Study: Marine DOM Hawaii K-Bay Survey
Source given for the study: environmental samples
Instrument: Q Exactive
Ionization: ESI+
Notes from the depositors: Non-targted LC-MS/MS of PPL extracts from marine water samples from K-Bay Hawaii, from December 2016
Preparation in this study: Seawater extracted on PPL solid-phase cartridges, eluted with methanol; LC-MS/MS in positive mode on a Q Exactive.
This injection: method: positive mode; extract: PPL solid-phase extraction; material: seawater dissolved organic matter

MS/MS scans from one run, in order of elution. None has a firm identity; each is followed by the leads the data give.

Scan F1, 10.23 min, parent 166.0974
strong, > 20 % | 124.0869 [C6H10N3+ (loss of C2H2O)], 166.0974 [precursor]
weak, ≤ 20 % | 84.9598, 125.0709 [C6H9N2O+ (loss of C2H3N)], 125.0821, 125.0904
Which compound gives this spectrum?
Likely formula C8H11N3O ([M+H]+, ion C8H12N3O+). (p = 0.87).
Possible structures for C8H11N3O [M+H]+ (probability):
  9% N-(2,5-dimethylpyrimidin-4-yl)acetamide, CC(=O)Nc1nc(C)ncc1C (in silico)
  4% CC(=O)Nc1cnc(C)nc1C (in silico)
  4% CC(=O)Nc1nc(C)cnc1C (in silico)
  83% other

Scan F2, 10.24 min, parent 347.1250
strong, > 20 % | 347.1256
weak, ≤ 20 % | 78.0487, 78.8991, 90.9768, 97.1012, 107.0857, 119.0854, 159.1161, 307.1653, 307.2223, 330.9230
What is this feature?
Best ion formula, uncertain: C20H20NaO4+. Another ion of the same compound would help confirm this.

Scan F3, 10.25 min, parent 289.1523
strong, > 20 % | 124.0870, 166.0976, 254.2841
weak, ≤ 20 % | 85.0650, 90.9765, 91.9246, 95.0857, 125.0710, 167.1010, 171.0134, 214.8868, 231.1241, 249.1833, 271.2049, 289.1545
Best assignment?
Best ion formula, uncertain: C12H27NaO4P+. Another ion of the same compound would help confirm this.

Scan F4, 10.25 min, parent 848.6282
strong, > 20 % | 117.0910 [C6H13O2+], 175.1330 [C9H19O3+]
weak, ≤ 20 % | 115.0753 [C6H11O2+], 233.1750 [C12H25O4+], 447.3452 [C28H47O4+]
Best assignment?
[M+NH4]+ of C42H86O15, probably CC(O)COC(C)COC(C)COC(C)COC(C)COC(C)COC(C)COC(C)COC(C)COC(C)COC(C)COC(C)COC(C)COC(C)CO. (p = 0.78).
Possible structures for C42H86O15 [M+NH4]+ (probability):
  78% CC(O)COC(C)COC(C)COC(C)COC(C)COC(C)COC(C)COC(C)COC(C)COC(C)COC(C)COC(C)COC(C)COC(C)CO
  22% other

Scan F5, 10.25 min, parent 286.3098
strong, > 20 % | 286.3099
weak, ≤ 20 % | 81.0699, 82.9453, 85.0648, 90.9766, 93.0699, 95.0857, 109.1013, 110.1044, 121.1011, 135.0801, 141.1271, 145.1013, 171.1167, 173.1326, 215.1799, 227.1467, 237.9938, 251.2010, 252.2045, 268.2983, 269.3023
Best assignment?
Best ion formula, uncertain: C18H40NO+. A better scan would help confirm this.

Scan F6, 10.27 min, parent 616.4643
strong, > 20 % | 85.1011 [C6H13+], 87.0441 [C4H7O2+], 89.0598 [C4H9O2+], 133.0859 [C6H13O3+]
weak, ≤ 20 % | 90.0631, 117.0910 [C6H13O2+], 134.0890, 175.1327 [C9H19O3+], 177.1122 [C8H17O4+], 273.2417 [C16H33O3+], 447.3474
Which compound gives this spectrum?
[M+NH4]+ of C30H62O11; a weak lead is CCCCCCCCCCOCCOCCOCCOCCOCCOCCOCCOCCOCCOCCO or something close to it. (p = 0.60).
Possible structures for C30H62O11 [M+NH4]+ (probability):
  60% CCCCCCCCCCOCCOCCOCCOCCOCCOCCOCCOCCOCCOCCO
  40% other

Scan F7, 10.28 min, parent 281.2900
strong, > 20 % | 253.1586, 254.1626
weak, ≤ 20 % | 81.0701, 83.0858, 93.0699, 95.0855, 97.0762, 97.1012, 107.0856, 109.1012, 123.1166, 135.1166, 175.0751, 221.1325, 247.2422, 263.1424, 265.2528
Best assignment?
Fragments with one fitting formula: 81.0701 C6H9+.

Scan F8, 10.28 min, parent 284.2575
strong, > 20 % | 81.0701 [C6H9+], 83.0856 [C6H11+], 95.0856 [C7H11+ (loss of C10H23NO2)], 97.1012 [C7H13+ (loss of C10H21NO2)], 109.1012 [C8H13+ (loss of C9H21NO2)], 123.1167 [C9H15+ (loss of C8H19NO2)], 141.1273 [C9H17O+ (loss of C8H17NO)], 231.2108 [C17H27+ (loss of 2 H2O + NH3)], 243.1353, 243.2876, 249.2208 [C17H29O+ (loss of H2O + NH3)]
weak, ≤ 20 % | 80.9480, 85.1013 [C6H13+ (loss of C11H21NO2)], 93.0700 [C7H9+ (loss of C10H25NO2)], 111.1169 [C8H15+ (loss of C9H19NO2)], 121.1013 [C9H13+ (loss of C8H21NO2)], 133.1011 [C10H13+ (loss of C7H21NO2)], 161.1321, 242.2842, 244.2909, 267.2320 [C17H31O2+ (loss of NH3)], 284.2589 [precursor]
Which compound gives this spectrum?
Best ion formula, uncertain: C17H34NO2+. (p = 0.82)

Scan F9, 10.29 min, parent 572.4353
strong, > 20 % | 85.1014 [C6H13+], 89.0598 [C4H9O2+], 133.0859 [C6H13O3+]
weak, ≤ 20 % | 87.0441 [C4H7O2+], 90.0631, 117.0910 [C6H13O2+], 177.1120 [C8H17O4+], 219.2117 [C16H27+], 221.1384 [C10H21O5+], 229.2165 [C14H29O2+], 555.4093 [C28H59O10+ (loss of NH3)], 572.4395 [precursor]
Annotation?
[M+NH4]+ of C28H58O10; a weak lead is CCCCCCCCCCOCCOCCOCCOCCOCCOCCOCCOCCOCCO or something close to it. (p = 0.51).
Possible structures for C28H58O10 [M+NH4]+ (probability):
  51% CCCCCCCCCCOCCOCCOCCOCCOCCOCCOCCOCCOCCO
  4% CC(C)CCCCCCCOCCOCCOCCOCCOCCOCCOCCOCCOCCO
  45% other

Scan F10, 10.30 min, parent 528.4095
strong, > 20 % | 85.1013 [C6H13+], 89.0598 [C4H9O2+], 133.0859 [C6H13O3+]
weak, ≤ 20 % | 87.0441 [C4H7O2+], 117.0909 [C6H13O2+], 177.1121 [C8H17O4+], 229.2157 [C14H29O2+], 273.2421 [C16H33O3+], 371.2271 [C16H35O9+ (loss of C10H23N)], 511.3831 [C26H55O9+ (loss of NH3)], 528.4127 [precursor]
What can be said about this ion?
[M+NH4]+ of C26H54O9; a weak lead is CCCCCCCCCCOCCOCCOCCOCCOCCOCCOCCOCCO or something close to it. (p = 0.69).
Possible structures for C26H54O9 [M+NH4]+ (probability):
  69% CCCCCCCCCCOCCOCCOCCOCCOCCOCCOCCOCCO
  31% other

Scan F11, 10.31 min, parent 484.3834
strong, > 20 % | 85.1013 [C6H13+], 89.0598 [C4H9O2+], 133.0859 [C6H13O3+]
weak, ≤ 20 % | 87.0442 [C4H7O2+], 90.0632, 117.0911 [C6H13O2+], 134.0892, 177.1123 [C8H17O4+], 229.2168 [C14H29O2+], 273.2426, 327.2025 [C14H31O8+ (loss of C10H23N)], 467.3580 [C24H51O8+ (loss of NH3)], 468.3600
Which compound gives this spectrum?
[M+NH4]+ of C24H50O8; a weak lead is CCCCCCCCCCOCCOCCOCCOCCOCCOCCOCCO or something close to it. Likely class: Organooxygen compounds. (p = 0.66).
Possible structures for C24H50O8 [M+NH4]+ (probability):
  66% CCCCCCCCCCOCCOCCOCCOCCOCCOCCOCCO
  34% other

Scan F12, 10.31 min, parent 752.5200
strong, > 20 % | 87.0441 [C4H7O2+], 89.0598 [C4H9O2+], 133.0860 [C6H13O3+], 147.0805 [C10H11O+], 233.1906 [C16H25O+], 277.2161 [C18H29O2+]
weak, ≤ 20 % | 83.0012, 121.0650 [C8H9O+], 141.8531, 165.0909 [C10H13O2+], 175.0965 [C8H15O4+], 177.1126 [C8H17O4+], 180.0491, 334.0500, 505.2202, 506.6133, 522.5892
Annotation?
Tentatively CC(C)(C)CC(C)(C)c1ccc(OCCOCCOCCOCCOCCOCCOCCOCCOCCOCCOCCOCCO)cc1 (C38H70O13, [M+NH4]+). (p = 0.57).
Possible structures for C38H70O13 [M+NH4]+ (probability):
  57% CC(C)(C)CC(C)(C)c1ccc(OCCOCCOCCOCCOCCOCCOCCOCCOCCOCCOCCOCCO)cc1
  8% CCCCCCCCc1ccc(OCCOCCOCCOCCOCCOCCOCCOCCOCCOCCOCCOCCO)cc1
  35% other

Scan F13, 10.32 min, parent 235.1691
strong, > 20 % | 179.1067 [C11H15O2+ (*c1cc(C=O)cc(C(C)(C)C)c1O)], 235.1693 [precursor]
weak, ≤ 20 % | 123.0440 [C7H7O2+ (loss of C8H16)], 180.1099
What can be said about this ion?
[M+H]+ of C15H22O2, probably 3,5-Ditert-butyl-4-hydroxybenzaldehyde, CC(C)(C)c1cc(C=O)cc(C(C)(C)C)c1O. (p = 0.82).
Possible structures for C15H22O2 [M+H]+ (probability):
  82% 3,5-Ditert-butyl-4-hydroxybenzaldehyde, CC(C)(C)c1cc(C=O)cc(C(C)(C)C)c1O
  5% 3,5-Di-tert-butylsalicylaldehyde, CC(C)(C)c1cc(C=O)c(O)c(C(C)(C)C)c1
  13% other

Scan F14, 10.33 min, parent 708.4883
strong, > 20 % | 87.0441 [C4H7O2+], 89.0598 [C4H9O2+], 133.0860 [C6H13O3+], 177.1125 [C8H17O4+], 233.1899 [C16H25O+], 277.2163 [C18H29O2+]
weak, ≤ 20 % | 121.0645 [C8H9O+], 131.0702 [C6H11O3+], 147.0806 [C10H11O+], 165.0910 [C10H13O2+], 175.0964 [C8H15O4+], 234.1932, 278.2194, 708.4924 [precursor]
What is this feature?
Tentatively Octoxynol-11, CC(C)(C)CC(C)(C)c1ccc(OCCOCCOCCOCCOCCOCCOCCOCCOCCOCCOCCO)cc1 (C36H66O12, [M+NH4]+). (p = 0.57).
Possible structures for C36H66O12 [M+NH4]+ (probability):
  57% Octoxynol-11, CC(C)(C)CC(C)(C)c1ccc(OCCOCCOCCOCCOCCOCCOCCOCCOCCOCCOCCO)cc1
  8% CCCCCCCCc1ccc(OCCOCCOCCOCCOCCOCCOCCOCCOCCOCCOCCO)cc1
  35% other

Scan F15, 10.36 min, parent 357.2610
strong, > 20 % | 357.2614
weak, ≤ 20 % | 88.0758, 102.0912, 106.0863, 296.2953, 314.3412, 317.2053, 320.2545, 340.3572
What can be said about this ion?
Ion formula C18H38NaO5+; adduct and structure open. Another ion of the same compound would help confirm this.

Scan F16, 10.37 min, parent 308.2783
strong, > 20 % | 85.1013 [C6H13+], 89.0598, 133.0858, 151.0965 [C6H15O4+ (loss of C10H23N)]
weak, ≤ 20 % | 90.9765, 95.0857 [C7H11+], 277.1215, 291.2557
Annotation?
[M+NH4]+ of C16H34O4; a weak lead is 2-[2-(2-decoxyethoxy)ethoxy]ethanol, CCCCCCCCCCOCCOCCOCCO or something close to it. (p = 0.55).
Possible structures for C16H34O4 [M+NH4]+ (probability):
  55% 2-[2-(2-decoxyethoxy)ethoxy]ethanol, CCCCCCCCCCOCCOCCOCCO
  11% 2-[2-[2-(8-methylnonoxy)ethoxy]ethoxy]ethanol, CC(C)CCCCCCCOCCOCCOCCO
  34% other

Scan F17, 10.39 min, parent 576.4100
strong, > 20 % | 87.0442 [C4H7O2+], 89.0598 [C4H9O2+], 121.0647 [C8H9O+], 133.0859 [C6H13O3+], 165.0913 [C10H13O2+], 177.1123 [C8H17O4+], 233.1902 [C16H25O+], 277.2161 [C18H29O2+]
weak, ≤ 20 % | 90.0628, 90.9766, 131.0707 [C6H11O3+], 147.0804 [C10H11O+], 159.1169 [C12H15+], 191.1067 [C12H15O2+], 209.1174 [C12H17O3+], 278.2207, 321.2423, 447.2579 [C22H39O9+ (loss of C8H19N)], 447.3476 [C28H47O4+ (loss of C2H11NO5)], 559.3787, 560.3809 [C29H54NO9+ (loss of CH4)], 576.4064 [precursor]
Identity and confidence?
Tentatively Anapoe-X-114, CC(C)(C)CC(C)(C)c1ccc(OCCOCCOCCOCCOCCOCCOCCOCCO)cc1 (C30H54O9, [M+NH4]+). (p = 0.51).
Possible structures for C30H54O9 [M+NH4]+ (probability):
  51% Anapoe-X-114, CC(C)(C)CC(C)(C)c1ccc(OCCOCCOCCOCCOCCOCCOCCOCCO)cc1
  11% CCCCCCCCc1ccc(OCCOCCOCCOCCOCCOCCOCCOCCO)cc1
  38% other

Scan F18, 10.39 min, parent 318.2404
strong, > 20 % | 318.2406 [precursor]
weak, ≤ 20 % | 81.0697 [C6H9+], 93.0698 [C7H9+], 95.0856 [C7H11+], 105.0701 [C8H9+], 107.0859 [C8H11+], 109.1012 [C8H13+], 119.0854 [C9H11+ (loss of C11H21NO2)], 133.1012 [C10H13+ (loss of C10H19NO2)], 147.1167 [C11H15+ (loss of C9H17NO2)], 149.0971 [C10H13O+ (loss of C10H19NO)], 149.1327 [C11H17+ (loss of C9H15NO2)], 165.1282 [C11H17O+ (loss of C9H15NO)], 182.8949, 191.1429 [C13H19O+ (loss of C7H13NO)], 213.1651 [C16H21+ (loss of C4H11NO2)], 220.1250, 255.2114 [C19H27+ (loss of CH5NO2)], 258.1944, 273.2218 [C19H29O+ (loss of CH3NO)], 278.1390, 301.2147 [C20H29O2+ (loss of NH3)]
What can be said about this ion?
Best ion formula, uncertain: C20H32NO2+. (p = 0.60)

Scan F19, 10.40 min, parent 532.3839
strong, > 20 % | 89.0598, 121.0648 [C8H9O+], 133.0859, 165.0913 [C10H13O2+], 177.1125, 233.1900 [C16H25O+ (*CCOc1ccc(C(C)(C)CC(C)(C)C)cc1)], 277.2158 [C18H29O2+ (*CCOCCOc1ccc(C(C)(C)CC(C)(C)C)cc1)], 403.2325 [C20H35O8+ (*c1ccc(OCCOCCOCCOCCOCCOCCOCCO)cc1)], 515.3586 [C28H51O8+ (loss of NH3)]
weak, ≤ 20 % | 87.0441 [C4H7O2+], 90.0632, 134.0889, 147.0805 [C10H11O+], 149.0961 [C10H13O+], 191.1069 [C12H15O2+], 209.1176 [C12H17O3+], 234.1936, 278.2196, 321.2425, 404.2357, 447.3461, 516.3612
Annotation?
[M+NH4]+ of C28H50O8, probably CC(C)(C)CC(C)(C)c1ccc(OCCOCCOCCOCCOCCOCCOCCO)cc1. (p = 0.77).
Possible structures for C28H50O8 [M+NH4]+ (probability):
  77% CC(C)(C)CC(C)(C)c1ccc(OCCOCCOCCOCCOCCOCCOCCO)cc1
  23% other

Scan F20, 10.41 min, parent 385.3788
strong, > 20 % | 324.3258 [C21H42NO+ (loss of C2H7NO)], 325.3292
weak, ≤ 20 % | 297.2783 [C19H37O2+ (loss of C4H12N2)], 385.3774 [precursor]
Best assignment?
[M+H]+ of C23H48N2O2; a weak lead is N,N-dimethyl-3-(octadecanoylamino)propan-1-amine oxide, CCCCCCCCCCCCCCCCCC(=O)NCCC[N+](C)(C)[O-] or something close to it. (p = 0.59).
Possible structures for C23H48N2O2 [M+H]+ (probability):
  59% N,N-dimethyl-3-(octadecanoylamino)propan-1-amine oxide, CCCCCCCCCCCCCCCCCC(=O)NCCC[N+](C)(C)[O-]
  5% CC(C)CCCCCCCCCCCCCCC(=O)NCCC[N+](C)(C)[O-]
  36% other

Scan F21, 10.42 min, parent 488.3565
strong, > 20 % | 89.0598, 121.0648 [C8H9O+], 133.0859, 359.2065 [C18H31O7+ (loss of C8H19N)], 421.2325
weak, ≤ 20 % | 80.9480, 90.9767, 146.9818, 147.0806 [C10H11O+], 158.9644, 165.0912 [C10H13O2+], 177.1122, 209.1174 [C12H17O3+], 216.9222, 221.0552, 226.9517, 233.1903 [C16H25O+], 277.2160, 321.1434, 360.2086, 471.3303 [C26H47O7+ (loss of NH3)], 472.3344
Annotation?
Ion formula C26H50NO7+; adduct and structure open. (p = 0.99)

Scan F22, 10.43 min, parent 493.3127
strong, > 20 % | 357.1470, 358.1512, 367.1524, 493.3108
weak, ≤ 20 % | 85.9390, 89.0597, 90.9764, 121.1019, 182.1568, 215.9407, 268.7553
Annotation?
Ion formula C26H46NaO7+; adduct and structure open. Another ion of the same compound would help confirm this. Some main peaks are unassigned, so the spectrum may be mixed.
